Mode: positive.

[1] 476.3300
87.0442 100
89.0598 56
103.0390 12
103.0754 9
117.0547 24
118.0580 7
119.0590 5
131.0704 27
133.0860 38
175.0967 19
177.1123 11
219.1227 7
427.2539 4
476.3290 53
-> Fragments with one fitting formula: 133.0860 C6H13O3+, 131.0704 C6H11O3+, 117.0547 C5H9O3+, 89.0598 C4H9O2+, 87.0442 C4H7O2+. Eluted at 4.7 min.

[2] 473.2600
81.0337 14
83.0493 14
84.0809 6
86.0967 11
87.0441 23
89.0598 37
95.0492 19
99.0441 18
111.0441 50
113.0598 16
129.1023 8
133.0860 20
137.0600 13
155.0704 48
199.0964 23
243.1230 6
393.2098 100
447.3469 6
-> Fragments with one fitting formula: 155.0704 C8H11O3+, 133.0860 C6H13O3+, 111.0441 C6H7O2+, 89.0598 C4H9O2+, 87.0441 C4H7O2+. Eluted at 3.2 min.

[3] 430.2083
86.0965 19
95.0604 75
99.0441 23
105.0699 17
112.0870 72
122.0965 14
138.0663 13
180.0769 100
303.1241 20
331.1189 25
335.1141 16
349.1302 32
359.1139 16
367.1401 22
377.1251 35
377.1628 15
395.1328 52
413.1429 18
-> Fragments with one fitting formula: 112.0870 C5H10N3+, 105.0699 C8H9+, 99.0441 C5H7O2+, 95.0604 C5H7N2+, 86.0965 C5H12N+. Eluted at 3.9 min.

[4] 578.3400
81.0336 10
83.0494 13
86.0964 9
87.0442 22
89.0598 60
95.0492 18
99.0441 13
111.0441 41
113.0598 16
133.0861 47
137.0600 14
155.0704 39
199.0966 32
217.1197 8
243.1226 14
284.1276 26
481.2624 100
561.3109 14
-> Composition C24H52NO14+; not identified further. Likely class: Organooxygen compounds. Eluted at 3.7 min.

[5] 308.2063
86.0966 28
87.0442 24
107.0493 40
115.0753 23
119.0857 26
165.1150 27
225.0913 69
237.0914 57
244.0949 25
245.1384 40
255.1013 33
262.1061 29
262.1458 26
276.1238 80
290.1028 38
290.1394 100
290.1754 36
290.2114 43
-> Fragments with one fitting formula: 119.0857 C9H11+, 115.0753 C6H11O2+, 107.0493 C7H7O+, 87.0442 C4H7O2+, 86.0966 C5H12N+. Eluted at 4.5 min.

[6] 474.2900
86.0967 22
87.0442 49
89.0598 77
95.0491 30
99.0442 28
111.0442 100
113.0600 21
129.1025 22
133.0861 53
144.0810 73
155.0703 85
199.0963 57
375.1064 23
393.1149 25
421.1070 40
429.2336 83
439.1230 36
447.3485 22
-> Fragments with one fitting formula: 155.0703 C8H11O3+, 144.0810 C10H10N+, 133.0861 C6H13O3+, 111.0442 C6H7O2+, 89.0598 C4H9O2+. Eluted at 3.0 min.

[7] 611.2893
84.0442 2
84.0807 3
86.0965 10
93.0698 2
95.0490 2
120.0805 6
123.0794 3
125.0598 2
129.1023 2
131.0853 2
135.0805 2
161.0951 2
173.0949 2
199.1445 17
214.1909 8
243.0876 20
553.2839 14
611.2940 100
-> Fragments with one fitting formula: 131.0853 C10H11+, 129.1023 C6H13N2O+, 120.0805 C8H10N+, 86.0965 C5H12N+, 84.0807 C5H10N+. Eluted at 5.2 min.

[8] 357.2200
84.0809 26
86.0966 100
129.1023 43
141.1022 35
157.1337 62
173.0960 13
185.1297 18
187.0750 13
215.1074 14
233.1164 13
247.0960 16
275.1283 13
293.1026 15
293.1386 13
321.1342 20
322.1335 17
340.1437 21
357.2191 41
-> Formula candidates: C18H33N2O3S+ (score 0.09, explains 50%). Fragments with one fitting formula: 157.1337 C8H17N2O+, 141.1022 C7H13N2O+, 129.1023 C6H13N2O+, 86.0966 C5H12N+, 84.0809 C5H10N+. Eluted at 3.9 min.

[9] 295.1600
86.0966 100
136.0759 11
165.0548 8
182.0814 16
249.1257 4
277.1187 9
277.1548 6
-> Fragments with one fitting formula: 136.0759 C8H10NO+, 86.0966 C5H12N+. Eluted at 2.8 min.

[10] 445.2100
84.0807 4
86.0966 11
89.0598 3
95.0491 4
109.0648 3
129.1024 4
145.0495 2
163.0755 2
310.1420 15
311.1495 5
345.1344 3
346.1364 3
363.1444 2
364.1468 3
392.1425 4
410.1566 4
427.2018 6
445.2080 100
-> Fragments with one fitting formula: 129.1024 C6H13N2O+, 95.0491 C6H7O+, 89.0598 C4H9O2+, 86.0966 C5H12N+, 84.0807 C5H10N+. Eluted at 4.2 min.

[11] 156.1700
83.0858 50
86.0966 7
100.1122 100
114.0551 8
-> Unknown. Eluted at 4.2 min.

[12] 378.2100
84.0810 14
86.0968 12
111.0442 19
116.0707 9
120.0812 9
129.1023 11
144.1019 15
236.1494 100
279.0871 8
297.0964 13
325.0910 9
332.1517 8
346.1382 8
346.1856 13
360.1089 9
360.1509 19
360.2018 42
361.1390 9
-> Fragments with one fitting formula: 144.1019 C7H14NO2+, 129.1023 C6H13N2O+, 111.0442 C6H7O2+, 86.0968 C5H12N+, 84.0810 C5H10N+. Eluted at 3.5 min.

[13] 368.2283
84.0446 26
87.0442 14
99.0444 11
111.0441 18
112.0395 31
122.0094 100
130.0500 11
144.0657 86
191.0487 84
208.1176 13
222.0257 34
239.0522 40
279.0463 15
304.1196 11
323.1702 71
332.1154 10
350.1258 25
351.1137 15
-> Precursor loses C2H7N to 323.1702. Fragments with one fitting formula: 144.0657 C6H10NO3+, 112.0395 C5H6NO2+, 111.0441 C6H7O2+, 87.0442 C4H7O2+, 84.0446 C4H6NO+. Eluted at 2.8 min.

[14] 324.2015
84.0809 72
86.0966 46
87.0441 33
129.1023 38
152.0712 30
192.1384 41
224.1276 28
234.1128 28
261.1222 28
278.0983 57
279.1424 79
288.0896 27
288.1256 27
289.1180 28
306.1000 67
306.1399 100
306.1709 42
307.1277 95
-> Fragments with one fitting formula: 129.1023 C6H13N2O+, 87.0441 C4H7O2+, 86.0966 C5H12N+, 84.0809 C5H10N+. Eluted at 2.3 min.

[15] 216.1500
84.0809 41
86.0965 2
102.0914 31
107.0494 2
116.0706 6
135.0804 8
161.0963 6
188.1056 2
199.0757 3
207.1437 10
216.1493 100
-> Fragments with one fitting formula: 86.0965 C5H12N+, 84.0809 C5H10N+. Eluted at 4.8 min.

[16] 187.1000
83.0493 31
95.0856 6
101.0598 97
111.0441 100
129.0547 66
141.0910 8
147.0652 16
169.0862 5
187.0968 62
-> Fragments with one fitting formula: 95.0856 C7H11+. Eluted at 3.6 min.

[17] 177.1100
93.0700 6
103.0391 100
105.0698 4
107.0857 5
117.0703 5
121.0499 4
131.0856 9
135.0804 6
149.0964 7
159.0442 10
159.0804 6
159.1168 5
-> Fragments with one fitting formula: 103.0391 C4H7O3+. Eluted at 5.3 min.

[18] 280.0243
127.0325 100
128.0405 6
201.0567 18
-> Formula candidates: C7H10N3O7S+ (score 0.08, explains 58%). Eluted at 1.0 min.

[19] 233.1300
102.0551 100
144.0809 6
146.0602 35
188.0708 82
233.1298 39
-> Fragments with one fitting formula: 144.0809 C10H10N+, 102.0551 C4H8NO2+. Eluted at 3.0 min.

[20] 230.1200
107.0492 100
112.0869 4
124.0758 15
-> Fragments with one fitting formula: 124.0758 C7H10NO+. Eluted at 3.6 min.

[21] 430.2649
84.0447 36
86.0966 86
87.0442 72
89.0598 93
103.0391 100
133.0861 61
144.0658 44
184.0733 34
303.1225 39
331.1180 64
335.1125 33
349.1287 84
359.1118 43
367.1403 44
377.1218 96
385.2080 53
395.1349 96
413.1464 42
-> Precursor loses C2H7N to 385.2080. Fragments with one fitting formula: 133.0861 C6H13O3+, 103.0391 C4H7O3+, 89.0598 C4H9O2+, 87.0442 C4H7O2+, 86.0966 C5H12N+. Eluted at 3.7 min.

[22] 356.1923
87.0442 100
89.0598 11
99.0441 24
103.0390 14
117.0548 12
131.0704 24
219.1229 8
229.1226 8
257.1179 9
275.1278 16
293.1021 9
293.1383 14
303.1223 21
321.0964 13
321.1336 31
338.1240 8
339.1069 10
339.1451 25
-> [M+NH4]+ of C14H26O9; a weak lead is COC(=O)COCCOCCOCCOCCOCC(=O)OC or something close to it. A better scan would help confirm this. Eluted at 4.3 min.
Possible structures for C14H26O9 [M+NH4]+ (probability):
  0.07 COC(=O)COCCOCCOCCOCCOCC(=O)OC
  0.04 O=C(O)CCOCCOCCOCCOCCOCCC(=O)O
  0.89 something else

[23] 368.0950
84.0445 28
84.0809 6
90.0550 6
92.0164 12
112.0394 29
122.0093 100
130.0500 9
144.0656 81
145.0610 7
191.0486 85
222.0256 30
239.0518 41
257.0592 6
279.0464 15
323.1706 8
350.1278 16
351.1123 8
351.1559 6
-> Main product ions: 191.0486 C6H11N2O3S+, 144.0656 C6H10NO3+. C12H22N3O6S2+; most likely C12H21N3O6S2 as [M+H]+. No structure assigned. Eluted at 2.8 min.

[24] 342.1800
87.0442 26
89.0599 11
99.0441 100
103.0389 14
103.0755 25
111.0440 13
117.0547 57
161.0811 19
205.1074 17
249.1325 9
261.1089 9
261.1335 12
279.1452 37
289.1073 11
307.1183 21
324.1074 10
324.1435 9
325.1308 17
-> Fragments with one fitting formula: 161.0811 C7H13O4+, 117.0547 C5H9O3+, 103.0755 C5H11O2+, 99.0441 C5H7O2+, 87.0442 C4H7O2+. Eluted at 3.4 min.

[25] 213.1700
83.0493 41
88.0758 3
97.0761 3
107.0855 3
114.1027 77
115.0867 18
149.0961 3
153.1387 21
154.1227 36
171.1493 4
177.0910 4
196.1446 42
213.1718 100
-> Precursor loses NH3 to 196.1446. Fragments with one fitting formula: 154.1227 C9H16NO+, 153.1387 C9H17N2+, 115.0867 C5H11N2O+, 114.1027 C5H12N3+. Eluted at 2.7 min.

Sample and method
Source given for the study: environmental samples
Instrument: Q Exactive
Preparation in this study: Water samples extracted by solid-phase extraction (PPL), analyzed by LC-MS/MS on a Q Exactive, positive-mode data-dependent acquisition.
Setting: coral reef, Moorea
Extract: solid-phase extraction (PPL)
Material: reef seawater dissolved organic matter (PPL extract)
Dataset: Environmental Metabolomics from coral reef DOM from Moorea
